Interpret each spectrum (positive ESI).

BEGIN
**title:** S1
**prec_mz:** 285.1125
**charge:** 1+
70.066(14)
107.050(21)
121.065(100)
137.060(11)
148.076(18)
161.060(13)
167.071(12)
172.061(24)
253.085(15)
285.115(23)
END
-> By mass alone: 167.071 C9H11O3+, 148.076 C9H10NO+, 121.065 C8H9O+, 107.050 C7H7O+. Elutes at 7.8 min.

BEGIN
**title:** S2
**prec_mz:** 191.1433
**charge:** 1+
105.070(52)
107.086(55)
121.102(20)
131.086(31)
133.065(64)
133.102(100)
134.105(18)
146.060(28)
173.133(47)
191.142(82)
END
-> Precursor loses H2O to 173.133. By mass alone: 173.133 C13H17+, 133.102 C10H13+, 131.086 C10H11+, 121.102 C9H13+, 107.086 C8H11+, 105.070 C8H9+. Elutes at 7.8 min.

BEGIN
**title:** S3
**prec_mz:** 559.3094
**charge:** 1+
70.066(49) (C4H8N+)
72.082(51) (C4H10N+)
84.045(16) (C4H6NO+)
84.081(14) (C5H10N+)
86.097(100) (C5H12N+)
107.050(16) (C7H7O+)
129.066(16) (C5H9N2O2+)
137.060(22) (C8H9O2+)
157.134(13) (C8H17N2O+)
214.155(17) (C10H20N3O2+)
END
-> Ion C24H43N6O9+, likely [M+H]+ of C24H42N6O9; structure open. This scan alone may not settle the call. Estimated probability 0.92. Elutes at 7.9 min.

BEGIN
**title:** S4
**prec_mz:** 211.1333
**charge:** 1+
69.071(45) (C5H9+ loss of C7H10O3)
81.070(47) (C6H9+ loss of C6H10O3)
91.055(68) (C7H7+ loss of C5H12O3)
95.086(65) (C7H11+ loss of C5H8O3)
98.061(70)
133.102(76) (C10H13+ loss of C2H6O3)
136.076(57)
139.076(51) (C8H11O2+ loss of C4H8O)
165.055(100)
194.082(79)
END
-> Ion formula C12H19O3+; adduct and structure open. Estimated probability 1.00. Elutes at 7.9 min.
Chance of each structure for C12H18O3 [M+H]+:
- Jasmonic acid, CCC=CCC1C(=O)CCC1CC(=O)O 24%
- not listed 76%

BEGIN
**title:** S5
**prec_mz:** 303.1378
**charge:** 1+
88.022(12) (C3H6NS+)
99.056(14) (C4H7N2O+)
103.022(10) (C4H7OS+)
107.050(24) (C7H7O+ loss of C6H16N2O3S)
132.048(14) (C5H10NOS+ loss of C8H13NO3)
134.097(8) (C9H12N+ loss of C4H11NO4S)
142.087(16) (C7H12NO2+ loss of C6H11NO2S)
159.059(27) (C6H11N2OS+ loss of C7H12O3)
184.098(8) (C9H14NO3+ loss of C4H9NOS)
303.138(100) (C13H23N2O4S+ (precursor))
END
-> Ion C13H23N2O4S+, likely [M+H]+ of C13H22N2O4S; structure open. This scan alone may not settle the call. Estimated probability 0.77. Elutes at 7.5 min.

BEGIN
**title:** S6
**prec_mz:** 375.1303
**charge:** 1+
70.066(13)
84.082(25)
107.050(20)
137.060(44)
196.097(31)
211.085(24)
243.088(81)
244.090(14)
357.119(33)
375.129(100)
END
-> Precursor loses C5H8O4 to 243.088. By mass alone: 107.050 C7H7O+, 84.082 C5H10N+. Often a marker: 84.082 (lysine or pipecolate immonium); isomers are possible. Elutes at 7.9 min.

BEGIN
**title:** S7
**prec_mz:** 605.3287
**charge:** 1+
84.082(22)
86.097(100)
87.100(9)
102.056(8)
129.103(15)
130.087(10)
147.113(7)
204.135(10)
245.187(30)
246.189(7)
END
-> By mass alone: 130.087 C6H12NO2+, 129.103 C6H13N2O+, 102.056 C4H8NO2+, 86.097 C5H12N+, 84.082 C5H10N+. Often a marker: 86.097 (leucine or isoleucine immonium), 84.082 (lysine or pipecolate immonium); isomers are possible. Elutes at 7.5 min.

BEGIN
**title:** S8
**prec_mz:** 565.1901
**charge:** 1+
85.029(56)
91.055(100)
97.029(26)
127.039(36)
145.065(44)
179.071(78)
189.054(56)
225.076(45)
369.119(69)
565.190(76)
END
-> By mass alone: 145.065 C10H9O+, 127.039 C6H7O3+, 97.029 C5H5O2+, 91.055 C7H7+, 85.029 C4H5O2+. Often a marker: 91.055 (benzyl or tropylium); isomers are possible. Elutes at 7.6 min.

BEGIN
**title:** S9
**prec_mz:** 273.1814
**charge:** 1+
67.055(17) (C5H7+)
81.071(28) (C6H9+ loss of C7H16N2O4)
84.082(55) (C5H10N+ loss of C8H15NO4)
93.070(18) (C7H9+ loss of C6H16N2O4)
95.086(18) (C7H11+ loss of C6H14N2O4)
121.065(34) (C8H9O+ loss of C5H16N2O3)
126.092(100) (C7H12NO+ loss of C6H13NO3)
189.124(22) (C8H17N2O3+ loss of C5H8O)
195.138(18) (C12H19O2+ loss of CH6N2O2)
237.149(30)
END
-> Best ion formula, uncertain: C13H25N2O4+. Estimated probability 0.60. Elutes at 7.4 min.

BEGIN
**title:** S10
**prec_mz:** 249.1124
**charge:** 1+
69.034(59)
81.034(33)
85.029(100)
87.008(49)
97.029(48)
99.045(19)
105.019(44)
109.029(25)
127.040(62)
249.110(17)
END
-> By mass alone: 127.040 C6H7O3+, 109.029 C6H5O2+, 105.019 C3H5O4+, 99.045 C5H7O2+, 97.029 C5H5O2+, 87.008 C3H3O3+, 85.029 C4H5O2+, 81.034 C5H5O+. Elutes at 7.4 min.

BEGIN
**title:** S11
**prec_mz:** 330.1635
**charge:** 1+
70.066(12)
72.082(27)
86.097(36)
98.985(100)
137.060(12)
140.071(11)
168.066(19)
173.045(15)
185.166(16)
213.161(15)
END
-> By mass alone: 86.097 C5H12N+, 72.082 C4H10N+. Often a marker: 86.097 (leucine or isoleucine immonium); isomers are possible. Elutes at 7.7 min.

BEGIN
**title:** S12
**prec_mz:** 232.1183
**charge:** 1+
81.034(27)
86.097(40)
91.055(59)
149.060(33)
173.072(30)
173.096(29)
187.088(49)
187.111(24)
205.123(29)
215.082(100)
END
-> Ion C10H18NO5+, likely [M+H]+ of C10H17NO5; structure open. Some main peaks are unassigned, so the spectrum may be mixed. Elutes at 7.7 min.

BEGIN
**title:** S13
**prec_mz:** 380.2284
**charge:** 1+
70.066(43)
84.045(100)
107.050(15) (C7H7O+)
120.081(15)
123.044(20) (C7H7O2+)
140.071(25)
149.006(55)
195.012(81)
278.049(37)
306.044(29)
END
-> Ion formula C17H34NO8+; adduct and structure open. This scan alone may not settle the call. Estimated probability 0.95. Elutes at 7.8 min.

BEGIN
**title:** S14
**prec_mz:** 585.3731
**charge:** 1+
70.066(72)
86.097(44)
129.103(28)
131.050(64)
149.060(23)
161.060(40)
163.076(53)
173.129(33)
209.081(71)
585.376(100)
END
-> By mass alone: 173.129 C8H17N2O2+, 129.103 C6H13N2O+, 86.097 C5H12N+. Often a marker: 86.097 (leucine or isoleucine immonium); isomers are possible. Elutes at 7.5 min.

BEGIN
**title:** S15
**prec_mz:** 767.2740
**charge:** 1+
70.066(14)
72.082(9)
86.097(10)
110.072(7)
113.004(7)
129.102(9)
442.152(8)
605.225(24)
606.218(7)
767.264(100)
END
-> By mass alone: 129.102 C6H13N2O+, 110.072 C5H8N3+, 86.097 C5H12N+, 72.082 C4H10N+, 70.066 C4H8N+. Often a marker: 110.072 (histidine immonium), 86.097 (leucine or isoleucine immonium), 70.066 (proline immonium); isomers are possible. Elutes at 7.7 min.

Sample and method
Sample origin: Cyrtopodium glutiniferum
MS platform: Q Exactive Plus
Preparation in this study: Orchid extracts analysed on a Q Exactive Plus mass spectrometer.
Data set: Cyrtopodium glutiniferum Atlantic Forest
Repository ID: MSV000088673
